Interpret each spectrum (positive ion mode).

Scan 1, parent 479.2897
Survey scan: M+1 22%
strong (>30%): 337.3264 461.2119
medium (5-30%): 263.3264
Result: Tentative composition C29H39N2O4+. Some main peaks are unassigned, so the spectrum may be mixed. Observed at 80.0 min. Collision energy 35.

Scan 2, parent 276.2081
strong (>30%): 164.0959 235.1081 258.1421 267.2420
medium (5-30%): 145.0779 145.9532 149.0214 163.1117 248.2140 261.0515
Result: Precursor loses CO to 248.2140. Fragments with one fitting formula: 163.1117 C11H15O+. Observed at 80.0 min. Collision energy 35.

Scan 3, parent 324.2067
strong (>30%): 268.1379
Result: Tentative composition C20H26N3O+. A better scan would help confirm this. Some main peaks are unassigned, so the spectrum may be mixed. Observed at 80.4 min. Collision energy 35.

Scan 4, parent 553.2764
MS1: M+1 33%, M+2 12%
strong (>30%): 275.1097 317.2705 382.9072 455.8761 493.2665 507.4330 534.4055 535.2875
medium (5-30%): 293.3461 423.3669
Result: Tentative composition C30H42NaO8+. Some main peaks are unassigned, so the spectrum may be mixed. Observed at 80.6 min. Collision energy 35.

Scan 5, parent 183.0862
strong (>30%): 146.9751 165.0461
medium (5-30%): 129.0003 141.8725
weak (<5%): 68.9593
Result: Tentative composition C6H15O6+. A better scan would help confirm this. Some main peaks are unassigned, so the spectrum may be mixed. Observed at 81.1 min. Collision energy 35.

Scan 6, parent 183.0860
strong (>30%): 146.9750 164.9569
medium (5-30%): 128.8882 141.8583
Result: Tentative composition C6H15O6+. A better scan would help confirm this. Some main peaks are unassigned, so the spectrum may be mixed. Observed at 81.1 min. Collision energy 35.

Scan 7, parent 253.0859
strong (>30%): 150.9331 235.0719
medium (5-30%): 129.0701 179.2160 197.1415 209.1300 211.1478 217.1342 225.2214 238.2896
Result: Tentative composition C16H13O3+. Some main peaks are unassigned, so the spectrum may be mixed. Observed at 81.1 min. Collision energy 35.

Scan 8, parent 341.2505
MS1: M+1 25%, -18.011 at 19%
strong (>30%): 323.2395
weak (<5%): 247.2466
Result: Tentative formulas, best first: C20H37O2S+, score 0.22. Precursor loses H2O to 323.2395. Observed at 81.3 min. Collision energy 35.

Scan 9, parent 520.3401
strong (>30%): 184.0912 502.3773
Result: Tentative composition C26H51NO7P+. A better scan would help confirm this. Some main peaks are unassigned, so the spectrum may be mixed. Observed at 81.4 min. Collision energy 35.

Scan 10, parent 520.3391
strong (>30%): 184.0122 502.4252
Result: Tentative composition C26H51NO7P+. A better scan would help confirm this. (p = 0.89). Observed at 81.5 min. Collision energy 35.

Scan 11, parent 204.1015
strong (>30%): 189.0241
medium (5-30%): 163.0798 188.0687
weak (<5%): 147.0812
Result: Tentative composition C12H14NO2+. A better scan would help confirm this. Some main peaks are unassigned, so the spectrum may be mixed. Observed at 81.5 min. Collision energy 35.

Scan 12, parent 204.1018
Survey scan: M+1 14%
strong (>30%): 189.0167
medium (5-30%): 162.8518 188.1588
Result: Tentative composition C12H14NO2+. A better scan would help confirm this. Some main peaks are unassigned, so the spectrum may be mixed. Observed at 81.6 min. Collision energy 35.

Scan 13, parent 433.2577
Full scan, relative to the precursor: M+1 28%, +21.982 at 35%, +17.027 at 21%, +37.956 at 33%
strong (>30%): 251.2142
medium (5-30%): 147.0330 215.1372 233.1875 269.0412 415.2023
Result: Tentative composition C25H37O6+. A better scan would help confirm this. Some main peaks are unassigned, so the spectrum may be mixed. Observed at 82.3 min. Collision energy 35.

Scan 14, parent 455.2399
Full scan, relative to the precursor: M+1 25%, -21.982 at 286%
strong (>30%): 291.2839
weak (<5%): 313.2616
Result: Tentative composition C25H36NaO6+. Another ion of the same compound would help confirm this. Some main peaks are unassigned, so the spectrum may be mixed. Observed at 82.3 min. Collision energy 35.

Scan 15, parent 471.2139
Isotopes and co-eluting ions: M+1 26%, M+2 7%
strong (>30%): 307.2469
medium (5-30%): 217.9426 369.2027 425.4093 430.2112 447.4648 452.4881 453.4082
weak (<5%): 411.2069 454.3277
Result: Tentative composition C25H36KO6+. Another ion of the same compound would help confirm this. Some main peaks are unassigned, so the spectrum may be mixed. Observed at 82.4 min. Collision energy 35.

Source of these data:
Listed for the study as a whole: Petroselinum crispum, blank sample
Mass spectrometer: LTQ-FT (Thermo Fisher Scientific)
Run details: treatment: cultivation shelf grown, 15N labeled; tissue: shoot; organism: Petroselinum crispum
Title: LC-MS analysis of parsley
